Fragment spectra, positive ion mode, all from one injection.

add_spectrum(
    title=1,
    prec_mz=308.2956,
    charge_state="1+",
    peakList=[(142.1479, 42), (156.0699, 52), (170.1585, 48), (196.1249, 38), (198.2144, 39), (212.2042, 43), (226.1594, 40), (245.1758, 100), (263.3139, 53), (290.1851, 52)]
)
Best ion formula, uncertain: C20H38NO+. Much of the strong signal is not assigned to this ion. Retention time: 9.9 min.

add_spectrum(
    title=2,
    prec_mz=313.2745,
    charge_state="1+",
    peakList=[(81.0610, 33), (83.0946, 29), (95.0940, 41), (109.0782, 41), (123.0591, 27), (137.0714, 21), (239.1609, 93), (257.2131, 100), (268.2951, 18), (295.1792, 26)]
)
Best ion formula, uncertain: C19H37O3+. Much of the strong signal is not assigned to this ion. Retention time: 9.9 min.

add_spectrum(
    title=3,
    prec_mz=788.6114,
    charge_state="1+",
    peakList=[(97.1017, 10, "C7H13+"), (111.1172, 5, "C8H15+"), (117.0915, 14, "C6H13O2+"), (131.0711, 7, "C6H11O3+"), (133.0865, 100, "C6H13O3+"), (175.0984, 3), (177.1129, 30, "C8H17O4+"), (184.0742, 9), (221.1405, 3), (788.5997, 8)]
)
Tentatively CCCCCCCCCCCCCCCCOCCOCCOCCOCCOCCOCCOCCOCCOCCOCCOCCOCCO or a related isomer (C40H82O13, [M+NH4]+). Likely class: Organooxygen compounds. Retention time: 9.9 min.
Candidates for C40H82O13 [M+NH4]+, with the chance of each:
- CCCCCCCCCCCCCCCCOCCOCCOCCOCCOCCOCCOCCOCCOCCOCCOCCOCCO 0.57
- CCCCCCCCC(CCCCCC)COCCOCCOCCOCCOCCOCCOCCOCCOCCOCCOCCOCCO 0.04
- none of these 0.39

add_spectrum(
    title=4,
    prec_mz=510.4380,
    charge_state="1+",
    peakList=[(97.1017, 7, "C7H13+"), (111.1173, 5, "C8H15+"), (117.0915, 5, "C6H13O2+"), (133.0866, 100), (177.1131, 29), (195.1238, 6, "C8H19O5+"), (239.1501, 5, "C10H23O6+"), (283.1765, 18, "C12H27O7+"), (299.2955, 5), (493.4129, 6, "C27H57O7+ loss of NH3")]
)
Tentatively CCCCCCCCCCCCCCCOCCOCCOCCOCCOCCOCCO or a related isomer (C27H56O7, [M+NH4]+). Retention time: 10.0 min.
Candidates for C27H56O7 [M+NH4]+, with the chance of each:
- CCCCCCCCCCCCCCCOCCOCCOCCOCCOCCOCCO 0.27
- none of these 0.73

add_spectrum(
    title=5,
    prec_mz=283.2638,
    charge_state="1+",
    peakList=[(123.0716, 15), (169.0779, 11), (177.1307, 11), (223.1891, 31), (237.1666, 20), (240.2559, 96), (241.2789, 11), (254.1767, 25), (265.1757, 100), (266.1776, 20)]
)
Best ion formula, uncertain: C18H35O2+. Much of the strong signal is not assigned to this ion. Retention time: 10.0 min.

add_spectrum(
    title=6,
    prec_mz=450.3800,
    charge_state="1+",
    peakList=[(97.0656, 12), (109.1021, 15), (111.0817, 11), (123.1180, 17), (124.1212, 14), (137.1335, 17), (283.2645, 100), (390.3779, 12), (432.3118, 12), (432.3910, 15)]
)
Ion C24H52NO6+, likely [M+NH4]+ of C24H48O6; structure open. Retention time: 10.0 min.

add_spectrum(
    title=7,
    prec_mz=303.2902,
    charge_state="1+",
    peakList=[(107.0706, 100, "C4H11O3+"), (123.1172, 6, "C9H15+"), (137.0975, 9), (140.9593, 5), (163.1494, 6, "C12H19+"), (187.0842, 6), (271.1643, 5), (283.3096, 5), (285.2207, 5), (296.1382, 6)]
)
Ion C18H39O3+, likely [M+H]+ of C18H38O3; structure open. A better scan would help confirm this. Retention time: 10.1 min.
Candidates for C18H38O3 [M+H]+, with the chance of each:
- 2-(2-tetradecoxyethoxy)ethanol, CCCCCCCCCCCCCCOCCOCCO 0.30
- none of these 0.70

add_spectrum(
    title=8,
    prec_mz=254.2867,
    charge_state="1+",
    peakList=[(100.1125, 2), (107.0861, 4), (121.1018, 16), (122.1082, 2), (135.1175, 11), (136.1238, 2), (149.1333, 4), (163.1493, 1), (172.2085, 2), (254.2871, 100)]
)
No formula scored well. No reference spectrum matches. Retention time: 10.1 min.

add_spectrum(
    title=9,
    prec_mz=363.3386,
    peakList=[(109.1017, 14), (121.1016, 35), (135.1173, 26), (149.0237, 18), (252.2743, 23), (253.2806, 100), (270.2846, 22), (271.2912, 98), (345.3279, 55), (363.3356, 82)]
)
Neutral losses: H2O to 345.3279. Low-mass fragments fit 135.1173 C10H15+, 121.1016 C9H13+, 109.1017 C8H13+. No formula scored well. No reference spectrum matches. Retention time: 10.1 min.

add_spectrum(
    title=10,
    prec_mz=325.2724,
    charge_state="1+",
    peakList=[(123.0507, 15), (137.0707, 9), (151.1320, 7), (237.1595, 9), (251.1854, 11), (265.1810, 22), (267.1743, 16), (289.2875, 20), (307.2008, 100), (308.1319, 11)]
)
The ion is C18H38NaO3+. Another ion of the same compound would help confirm this. Much of the strong signal is not assigned to this ion. Retention time: 10.1 min.

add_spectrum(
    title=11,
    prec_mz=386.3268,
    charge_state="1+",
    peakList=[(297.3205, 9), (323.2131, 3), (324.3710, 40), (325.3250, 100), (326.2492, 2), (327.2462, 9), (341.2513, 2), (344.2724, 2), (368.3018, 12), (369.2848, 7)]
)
The ion is C22H44NO4+. A better scan would help confirm this. Much of the strong signal is not assigned to this ion. Retention time: 10.2 min.

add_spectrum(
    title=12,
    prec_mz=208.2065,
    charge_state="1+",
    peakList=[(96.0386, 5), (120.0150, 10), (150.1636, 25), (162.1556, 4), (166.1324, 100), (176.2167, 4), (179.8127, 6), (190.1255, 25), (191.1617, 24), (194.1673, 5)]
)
Best ion formula, uncertain: C14H26N+. A better scan would help confirm this. Much of the strong signal is not assigned to this ion. Retention time: 10.2 min.

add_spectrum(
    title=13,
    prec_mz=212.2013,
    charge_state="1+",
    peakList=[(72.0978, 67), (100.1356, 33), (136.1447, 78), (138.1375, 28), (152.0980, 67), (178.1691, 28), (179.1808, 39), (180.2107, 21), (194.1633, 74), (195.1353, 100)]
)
Best ion formula, uncertain: C13H26NO+. Much of the strong signal is not assigned to this ion. Retention time: 10.2 min.

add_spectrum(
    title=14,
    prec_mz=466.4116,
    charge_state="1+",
    peakList=[(97.1016, 5, "C7H13+"), (99.1176, 3), (111.1174, 4, "C8H15+"), (133.0866, 100), (151.0972, 8, "C6H15O4+"), (177.1131, 19), (195.1234, 7, "C8H19O5+"), (239.1501, 32, "C10H23O6+"), (294.3183, 3), (449.3859, 8, "C25H53O6+ loss of NH3")]
)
Tentatively CCCCCCCCCCCCCCCOCCOCCOCCOCCOCCO or a related isomer (C25H52O6, [M+NH4]+). Retention time: 10.2 min.
Candidates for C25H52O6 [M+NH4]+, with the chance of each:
- CCCCCCCCCCCCCCCOCCOCCOCCOCCOCCO 0.55
- none of these 0.45

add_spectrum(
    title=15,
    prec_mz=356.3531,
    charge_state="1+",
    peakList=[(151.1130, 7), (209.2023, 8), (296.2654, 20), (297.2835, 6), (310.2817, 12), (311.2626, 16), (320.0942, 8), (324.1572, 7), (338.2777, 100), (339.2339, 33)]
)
Best ion formula, uncertain: C22H46NO2+. Much of the strong signal is not assigned to this ion. Retention time: 10.3 min.

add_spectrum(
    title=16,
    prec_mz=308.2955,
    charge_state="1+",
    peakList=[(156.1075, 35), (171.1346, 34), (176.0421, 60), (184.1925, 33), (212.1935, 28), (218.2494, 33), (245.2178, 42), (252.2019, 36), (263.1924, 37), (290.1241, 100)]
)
The ion is C20H38NO+. A better scan would help confirm this. Much of the strong signal is not assigned to this ion. Retention time: 10.3 min.

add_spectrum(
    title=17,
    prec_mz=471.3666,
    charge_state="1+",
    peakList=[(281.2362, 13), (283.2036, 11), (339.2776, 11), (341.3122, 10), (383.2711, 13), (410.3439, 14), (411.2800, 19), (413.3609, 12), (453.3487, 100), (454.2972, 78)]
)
The ion is C25H52NaO6+. Another ion of the same compound would help confirm this. Retention time: 10.3 min.

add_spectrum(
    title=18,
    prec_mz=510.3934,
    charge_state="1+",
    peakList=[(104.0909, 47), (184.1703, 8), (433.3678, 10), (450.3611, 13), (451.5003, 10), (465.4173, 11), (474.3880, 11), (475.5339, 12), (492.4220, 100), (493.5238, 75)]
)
Best ion formula, uncertain: C26H57NO6P+. Much of the strong signal is not assigned to this ion. Retention time: 10.3 min.

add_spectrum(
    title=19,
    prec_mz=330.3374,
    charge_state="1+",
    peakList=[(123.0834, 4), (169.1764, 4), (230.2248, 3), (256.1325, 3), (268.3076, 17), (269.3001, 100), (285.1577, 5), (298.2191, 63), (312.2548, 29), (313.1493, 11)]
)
Best ion formula, uncertain: C20H44NO2+. Much of the strong signal is not assigned to this ion. Retention time: 10.4 min.

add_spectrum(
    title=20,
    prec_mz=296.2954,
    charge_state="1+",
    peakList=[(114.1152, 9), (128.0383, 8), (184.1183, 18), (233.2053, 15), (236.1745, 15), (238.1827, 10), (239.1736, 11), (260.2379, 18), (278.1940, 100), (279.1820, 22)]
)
Best ion formula, uncertain: C19H38NO+. Much of the strong signal is not assigned to this ion. Retention time: 10.4 min.

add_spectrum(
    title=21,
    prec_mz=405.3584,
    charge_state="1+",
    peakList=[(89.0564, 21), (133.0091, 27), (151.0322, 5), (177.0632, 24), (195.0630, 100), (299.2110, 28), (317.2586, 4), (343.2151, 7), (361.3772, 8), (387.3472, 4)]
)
The ion is C23H49O5+. A better scan would help confirm this. Much of the strong signal is not assigned to this ion. Retention time: 10.5 min.

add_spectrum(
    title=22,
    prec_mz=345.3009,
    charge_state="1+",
    peakList=[(104.9923, 17), (109.1017, 11, "C8H13+"), (121.1018, 8, "C9H13+"), (123.0424, 10), (137.0577, 12), (149.1330, 8, "C11H17+"), (163.1488, 7, "C12H19+"), (197.0795, 13), (255.1213, 9), (283.2642, 100, "C18H35O2+ loss of C2H6O2")]
)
Ion C20H41O4+, likely [M+H]+ of C20H40O4; structure open. Retention time: 10.6 min.

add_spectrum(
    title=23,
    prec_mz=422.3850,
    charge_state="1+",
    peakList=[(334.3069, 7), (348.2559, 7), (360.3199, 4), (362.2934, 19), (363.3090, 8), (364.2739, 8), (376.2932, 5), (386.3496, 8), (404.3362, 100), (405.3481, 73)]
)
The ion is C23H52NO5+. Another ion of the same compound would help confirm this. Much of the strong signal is not assigned to this ion. Retention time: 10.7 min.

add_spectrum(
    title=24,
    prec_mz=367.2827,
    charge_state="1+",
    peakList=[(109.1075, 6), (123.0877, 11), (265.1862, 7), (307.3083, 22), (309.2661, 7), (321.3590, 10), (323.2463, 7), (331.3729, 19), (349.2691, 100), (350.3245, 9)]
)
Best ion formula, uncertain: C20H40NaO4+. Another ion of the same compound would help confirm this. Retention time: 10.7 min.

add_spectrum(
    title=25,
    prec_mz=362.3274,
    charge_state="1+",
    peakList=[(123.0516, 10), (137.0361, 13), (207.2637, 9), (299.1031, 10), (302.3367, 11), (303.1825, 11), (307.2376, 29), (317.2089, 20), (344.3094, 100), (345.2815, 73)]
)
Best ion formula, uncertain: C20H44NO4+. A better scan would help confirm this. Much of the strong signal is not assigned to this ion. Retention time: 10.7 min.

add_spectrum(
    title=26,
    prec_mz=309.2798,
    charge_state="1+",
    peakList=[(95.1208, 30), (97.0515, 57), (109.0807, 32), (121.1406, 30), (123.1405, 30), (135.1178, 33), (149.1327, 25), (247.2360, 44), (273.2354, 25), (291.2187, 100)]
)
Best ion formula, uncertain: C20H37O2+. Much of the strong signal is not assigned to this ion. Retention time: 10.8 min.

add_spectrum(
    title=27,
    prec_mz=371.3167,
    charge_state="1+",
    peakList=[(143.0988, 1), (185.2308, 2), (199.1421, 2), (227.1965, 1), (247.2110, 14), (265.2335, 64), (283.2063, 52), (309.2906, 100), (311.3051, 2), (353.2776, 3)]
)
Best ion formula, uncertain: C22H43O4+. A better scan would help confirm this. Much of the strong signal is not assigned to this ion. Retention time: 10.8 min.

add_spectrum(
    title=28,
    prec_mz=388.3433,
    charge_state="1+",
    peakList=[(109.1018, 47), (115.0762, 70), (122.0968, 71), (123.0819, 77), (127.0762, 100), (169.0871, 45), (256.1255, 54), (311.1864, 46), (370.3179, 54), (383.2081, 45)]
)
The ion is C22H46NO4+. A better scan would help confirm this. Retention time: 10.8 min.

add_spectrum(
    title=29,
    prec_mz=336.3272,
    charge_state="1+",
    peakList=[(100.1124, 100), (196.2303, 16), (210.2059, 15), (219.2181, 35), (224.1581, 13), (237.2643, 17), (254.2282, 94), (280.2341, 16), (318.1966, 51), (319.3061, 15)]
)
Best ion formula, uncertain: C22H42NO+. Much of the strong signal is not assigned to this ion. Retention time: 10.8 min.

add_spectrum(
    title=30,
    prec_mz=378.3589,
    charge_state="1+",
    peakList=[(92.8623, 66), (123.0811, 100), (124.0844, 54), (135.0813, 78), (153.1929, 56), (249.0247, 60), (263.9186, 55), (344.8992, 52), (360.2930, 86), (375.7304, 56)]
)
The ion is C21H48NO4+. Another ion of the same compound would help confirm this. Retention time: 10.9 min.

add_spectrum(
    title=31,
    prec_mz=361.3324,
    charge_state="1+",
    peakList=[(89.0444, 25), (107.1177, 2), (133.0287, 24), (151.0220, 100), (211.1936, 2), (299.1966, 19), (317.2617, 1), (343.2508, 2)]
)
The ion is C21H45O4+. A better scan would help confirm this. Much of the strong signal is not assigned to this ion. Retention time: 10.9 min.

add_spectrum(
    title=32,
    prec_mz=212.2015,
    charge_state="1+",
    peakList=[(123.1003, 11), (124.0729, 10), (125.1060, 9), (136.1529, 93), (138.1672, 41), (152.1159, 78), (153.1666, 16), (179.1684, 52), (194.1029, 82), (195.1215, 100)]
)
Best ion formula, uncertain: C13H26NO+. A better scan would help confirm this. Much of the strong signal is not assigned to this ion. Retention time: 11.0 min.

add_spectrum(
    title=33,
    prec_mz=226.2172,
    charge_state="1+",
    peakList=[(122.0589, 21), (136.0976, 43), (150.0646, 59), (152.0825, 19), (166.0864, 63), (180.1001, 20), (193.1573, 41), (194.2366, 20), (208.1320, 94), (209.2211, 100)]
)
Best ion formula, uncertain: C14H28NO+. A better scan would help confirm this. Much of the strong signal is not assigned to this ion. Retention time: 11.1 min.

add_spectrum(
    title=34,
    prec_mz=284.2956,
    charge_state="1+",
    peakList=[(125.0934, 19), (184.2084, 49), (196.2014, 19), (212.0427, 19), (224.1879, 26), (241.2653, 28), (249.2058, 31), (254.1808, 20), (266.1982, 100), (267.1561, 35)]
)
Best ion formula, uncertain: C18H38NO+. Much of the strong signal is not assigned to this ion. Retention time: 11.1 min.

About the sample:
Sample origin: Homo sapiens
MS platform: LTQ Orbitrap Velos
Treatment: SARS-CoV-2 infection (USA-WA1/2020)
Material: cells
Strain: HEK293T-ACE2
Time: 24 h
Dataset: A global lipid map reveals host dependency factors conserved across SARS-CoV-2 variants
